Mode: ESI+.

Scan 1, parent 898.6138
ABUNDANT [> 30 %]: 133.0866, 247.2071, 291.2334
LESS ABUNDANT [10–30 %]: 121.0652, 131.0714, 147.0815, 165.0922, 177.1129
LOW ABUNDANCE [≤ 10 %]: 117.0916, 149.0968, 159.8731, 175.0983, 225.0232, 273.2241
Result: Tentatively CCCCCCCCCc1ccc(OCCOCCOCCOCCOCCOCCOCCOCCOCCOCCOCCOCCOCCOCCOCCO)cc1 or a related isomer (C45H84O16, [M+NH4]+). RT 6.2 min.
Peaks: 291.2334: C19H31O2+ | 247.2071: C17H27O+ | 177.1129: C8H17O4+ | 165.0922: C10H13O2+ | 149.0968: C10H13O+ | 147.0815: C10H11O+ | 133.0866: C6H13O3+ | 131.0714: C6H11O3+ | 121.0652: C8H9O+ | 117.0916: C6H13O2+
Candidates for C45H84O16 [M+NH4]+, with the chance of each: CCCCCCCCCc1ccc(OCCOCCOCCOCCOCCOCCOCCOCCOCCOCCOCCOCCOCCOCCOCCO)cc1 25% | CCCCCC(C)(CC)c1ccc(OCCOCCOCCOCCOCCOCCOCCOCCOCCOCCOCCOCCOCCOCCOCCO)cc1 4% | not listed 71%

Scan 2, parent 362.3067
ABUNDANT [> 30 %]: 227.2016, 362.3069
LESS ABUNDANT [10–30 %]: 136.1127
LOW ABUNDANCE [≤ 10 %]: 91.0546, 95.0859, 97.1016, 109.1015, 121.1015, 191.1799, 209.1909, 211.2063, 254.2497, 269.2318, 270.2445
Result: Tentative composition C23H40NO2+. This scan alone may not settle the call. RT 5.7 min.
Peaks: 362.3069: C23H40NO2+ (precursor) | 270.2445: C16H32NO2+ (loss of C7H8) | 227.2016: C14H27O2+ | 211.2063: C14H27O+ | 209.1909: C14H25O+ | 136.1127: C9H14N+ | 97.1016: C7H13+ | 91.0546: C7H7+

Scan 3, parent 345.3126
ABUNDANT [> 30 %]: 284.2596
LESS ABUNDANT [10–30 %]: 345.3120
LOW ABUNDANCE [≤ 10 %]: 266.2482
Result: Tentative composition C19H41N2O3+. RT 5.5 min.
Peaks: 345.3120: C19H41N2O3+ (precursor) | 284.2596: C17H34NO2+ (loss of C2H7NO)

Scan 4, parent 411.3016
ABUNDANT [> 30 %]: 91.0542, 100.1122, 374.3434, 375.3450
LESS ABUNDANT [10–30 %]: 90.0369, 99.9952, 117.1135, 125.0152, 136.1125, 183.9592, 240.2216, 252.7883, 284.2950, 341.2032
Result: Fragments with one fitting formula: 136.1125 C9H14N+, 117.1135 C4H13N4+, 100.1122 C6H14N+, 91.0542 C7H7+. No formula scored well. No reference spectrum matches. RT 5.9 min.

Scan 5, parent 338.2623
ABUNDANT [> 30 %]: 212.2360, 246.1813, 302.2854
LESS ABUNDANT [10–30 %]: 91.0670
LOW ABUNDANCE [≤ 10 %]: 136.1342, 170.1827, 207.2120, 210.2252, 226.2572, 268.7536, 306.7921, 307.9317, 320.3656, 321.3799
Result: Composition C21H37ClN+; not identified further. RT 5.9 min.

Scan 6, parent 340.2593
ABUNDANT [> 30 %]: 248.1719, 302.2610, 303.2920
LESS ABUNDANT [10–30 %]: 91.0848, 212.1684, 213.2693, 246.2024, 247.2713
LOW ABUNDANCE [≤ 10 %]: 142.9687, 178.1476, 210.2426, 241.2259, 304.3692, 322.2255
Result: Tentative composition C21H37ClN+. The selected precursor is its M+2 isotope peak. RT 5.8 min.

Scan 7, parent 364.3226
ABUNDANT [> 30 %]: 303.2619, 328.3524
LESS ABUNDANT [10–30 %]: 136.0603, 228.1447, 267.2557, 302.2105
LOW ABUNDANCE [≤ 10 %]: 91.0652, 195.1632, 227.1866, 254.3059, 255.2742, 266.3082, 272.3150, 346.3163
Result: Tentative composition C23H42NO2+. Some main peaks are unassigned, so the spectrum may be mixed. RT 5.5 min.

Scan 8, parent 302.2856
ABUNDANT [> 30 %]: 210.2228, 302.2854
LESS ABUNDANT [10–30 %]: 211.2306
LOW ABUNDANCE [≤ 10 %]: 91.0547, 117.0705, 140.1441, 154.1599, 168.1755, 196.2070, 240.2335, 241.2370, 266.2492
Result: Likely formula C21H35N ([M+H]+, ion C21H36N+). RT 6.2 min.
Peaks: 302.2854: C21H36N+ (precursor) | 210.2228: C14H28N+ (loss of C7H8)

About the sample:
Source: Homo sapiens
Instrument: LTQ Orbitrap Velos
Material: cells
Strain: HEK293T
Treatment: GFP plasmid
Time: 48 h
Project: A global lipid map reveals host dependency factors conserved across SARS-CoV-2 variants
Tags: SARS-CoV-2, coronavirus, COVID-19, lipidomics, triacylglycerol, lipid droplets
